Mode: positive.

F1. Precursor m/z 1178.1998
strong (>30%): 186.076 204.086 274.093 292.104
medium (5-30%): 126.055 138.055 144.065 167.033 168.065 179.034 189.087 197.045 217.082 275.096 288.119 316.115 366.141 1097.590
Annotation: Fragments with one fitting formula: 168.065 C8H10NO3+, 144.065 C6H10NO3+, 138.055 C7H8NO2+, 126.055 C6H8NO2+. No formula scored well. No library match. Retention time: 236 s.

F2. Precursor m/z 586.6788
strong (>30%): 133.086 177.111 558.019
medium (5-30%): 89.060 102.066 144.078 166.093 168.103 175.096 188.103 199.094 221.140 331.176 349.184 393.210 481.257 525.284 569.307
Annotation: Fragments with one fitting formula: 133.086 C6H13O3+, 102.066 C3H8N3O+, 89.060 C4H9O2+. Often a marker: 133.086 (polyethylene glycol unit), 89.060 (polyethylene glycol unit); isomers are possible. No formula scored well. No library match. Retention time: 228 s.

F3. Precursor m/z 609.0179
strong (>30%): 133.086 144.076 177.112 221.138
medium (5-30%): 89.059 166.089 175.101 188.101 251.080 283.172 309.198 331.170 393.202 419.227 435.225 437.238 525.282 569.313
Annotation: Fragments with one fitting formula: 144.076 C5H10N3O2+, 133.086 C6H13O3+, 89.059 C4H9O2+. Often a marker: 133.086 (polyethylene glycol unit), 89.059 (polyethylene glycol unit); isomers are possible. No formula scored well. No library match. Retention time: 229 s.

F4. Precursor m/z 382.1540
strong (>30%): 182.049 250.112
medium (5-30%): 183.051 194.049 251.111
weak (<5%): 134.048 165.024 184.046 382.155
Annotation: Likely CSc1nc(NCC=C(C)C)c2ncn(C3OC(CO)C(O)C3O)c2n1 (C16H23N5O4S, [M+H]+). Class: Purine nucleosides. Retention time: 242 s.
Chance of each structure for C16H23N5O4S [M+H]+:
  CSc1nc(NCC=C(C)C)c2ncn(C3OC(CO)C(O)C3O)c2n1, p=74%
  something else, p=26%
Annotated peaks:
  382.155 C16H24N5O4S+ (precursor)
  250.112 C11H16N5S+ (*n1cnc2c(NCC=C(C)C)nc(SC)nc21)
  194.049 C7H8N5S+ (loss of C9H16O4)
  184.046 C5H6N5O3+ (loss of C11H18OS)
  182.049 C6H8N5S+

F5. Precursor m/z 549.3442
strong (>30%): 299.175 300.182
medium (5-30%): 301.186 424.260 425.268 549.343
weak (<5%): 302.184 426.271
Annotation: C32H45N4O4+; most likely C32H44N4O4 as [M+H]+. No structure assigned. Class: Tetrapyrroles and derivatives. This scan alone may not settle the call. Retention time: 245 s.
Annotated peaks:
  549.343 C32H45N4O4+ (precursor)
  425.268 C27H37O4+ (loss of C5H8N4)
  424.260 C25H34N3O3+ (loss of C7H11NO)
  300.182 C18H24N2O2+•
  299.175 C18H23N2O2+

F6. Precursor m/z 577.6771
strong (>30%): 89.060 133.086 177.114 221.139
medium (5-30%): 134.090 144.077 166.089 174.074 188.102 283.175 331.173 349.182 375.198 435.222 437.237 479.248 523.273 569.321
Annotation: Fragments with one fitting formula: 133.086 C6H13O3+. Often a marker: 133.086 (polyethylene glycol unit); isomers are possible. No formula scored well. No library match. Retention time: 226 s.

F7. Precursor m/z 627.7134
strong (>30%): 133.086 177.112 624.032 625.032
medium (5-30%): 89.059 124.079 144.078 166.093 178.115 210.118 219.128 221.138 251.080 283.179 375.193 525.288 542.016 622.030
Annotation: Fragments with one fitting formula: 133.086 C6H13O3+, 89.059 C4H9O2+. Often a marker: 133.086 (polyethylene glycol unit), 89.059 (polyethylene glycol unit); isomers are possible. No formula scored well. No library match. Retention time: 232 s.

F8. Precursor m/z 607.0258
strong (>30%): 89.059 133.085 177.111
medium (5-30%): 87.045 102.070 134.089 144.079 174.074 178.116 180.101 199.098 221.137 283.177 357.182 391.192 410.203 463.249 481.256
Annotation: Fragments with one fitting formula: 89.059 C4H9O2+. Often a marker: 89.059 (polyethylene glycol unit); isomers are possible. No formula scored well. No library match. Retention time: 230 s.

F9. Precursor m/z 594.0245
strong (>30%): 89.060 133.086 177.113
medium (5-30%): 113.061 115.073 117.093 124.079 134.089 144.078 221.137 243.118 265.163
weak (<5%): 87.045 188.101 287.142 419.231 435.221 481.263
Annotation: Fragments with one fitting formula: 133.086 C6H13O3+, 89.060 C4H9O2+. Often a marker: 133.086 (polyethylene glycol unit), 89.060 (polyethylene glycol unit); isomers are possible. No formula scored well. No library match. Retention time: 229 s.

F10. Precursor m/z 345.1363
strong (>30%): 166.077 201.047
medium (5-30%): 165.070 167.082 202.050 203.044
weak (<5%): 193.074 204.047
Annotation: Likely De(carboxymethoxy) cetirizine acetic acid, O=C(O)CN1CCN(C(c2ccccc2)c2ccc(Cl)cc2)CC1 (C19H21ClN2O2, [M+H]+). Class: Benzene and substituted derivatives. Retention time: 240 s.
Chance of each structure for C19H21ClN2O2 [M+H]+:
  De(carboxymethoxy) cetirizine acetic acid, O=C(O)CN1CCN(C(c2ccccc2)c2ccc(Cl)cc2)CC1, p=78%
  something else, p=22%
Annotated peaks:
  201.047 C13H10Cl+ (*C(c1ccccc1)c1ccc(Cl)cc1)
  193.074 C7H14ClN2O2+ (loss of C12H8)
  166.077 C13H10+•
  165.070 C13H9+ (loss of C6H13ClN2O2)

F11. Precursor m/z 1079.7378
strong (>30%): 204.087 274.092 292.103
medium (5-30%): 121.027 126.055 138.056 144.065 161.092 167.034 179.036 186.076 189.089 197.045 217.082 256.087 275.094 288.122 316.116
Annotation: Fragments with one fitting formula: 161.092 C6H13N2O3+, 144.065 C6H10NO3+, 126.055 C6H8NO2+. No formula scored well. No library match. Retention time: 237 s.

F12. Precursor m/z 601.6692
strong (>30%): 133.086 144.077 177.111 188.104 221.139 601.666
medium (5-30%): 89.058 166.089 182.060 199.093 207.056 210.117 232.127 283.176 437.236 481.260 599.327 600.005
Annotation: Fragments with one fitting formula: 144.077 C5H10N3O2+, 133.086 C6H13O3+. Often a marker: 133.086 (polyethylene glycol unit); isomers are possible. No formula scored well. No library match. Retention time: 228 s.

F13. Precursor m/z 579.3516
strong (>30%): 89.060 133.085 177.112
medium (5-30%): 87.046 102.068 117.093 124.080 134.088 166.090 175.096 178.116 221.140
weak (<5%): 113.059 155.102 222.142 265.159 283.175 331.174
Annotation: Fragments with one fitting formula: 133.085 C6H13O3+, 89.060 C4H9O2+. Often a marker: 133.085 (polyethylene glycol unit), 89.060 (polyethylene glycol unit); isomers are possible. No formula scored well. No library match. Retention time: 227 s.

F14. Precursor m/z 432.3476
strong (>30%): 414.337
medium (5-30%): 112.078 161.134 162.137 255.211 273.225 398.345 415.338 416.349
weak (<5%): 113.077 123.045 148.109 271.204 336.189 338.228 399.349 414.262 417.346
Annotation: Composition C27H46NO3+; not identified further. This scan alone may not settle the call. Retention time: 239 s.
Annotated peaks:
  414.337 C27H44NO2+ (loss of H2O)
  255.211 C19H27+ (loss of C8H19NO3)

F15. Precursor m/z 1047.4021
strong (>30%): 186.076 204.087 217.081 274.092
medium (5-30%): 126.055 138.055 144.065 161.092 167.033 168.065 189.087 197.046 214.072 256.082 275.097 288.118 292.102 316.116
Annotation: Fragments with one fitting formula: 144.065 C6H10NO3+, 138.055 C7H8NO2+, 126.055 C6H8NO2+. No formula scored well. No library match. Retention time: 236 s.

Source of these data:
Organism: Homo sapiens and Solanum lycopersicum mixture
MS platform: maXis
Serum percent: 75
Extract: 70/30 methanol/water, SPE Oasis HLB
Material: mixture of human serum (NIST SRM 1950), human fecal extracts and tomato seedling extract
Dataset: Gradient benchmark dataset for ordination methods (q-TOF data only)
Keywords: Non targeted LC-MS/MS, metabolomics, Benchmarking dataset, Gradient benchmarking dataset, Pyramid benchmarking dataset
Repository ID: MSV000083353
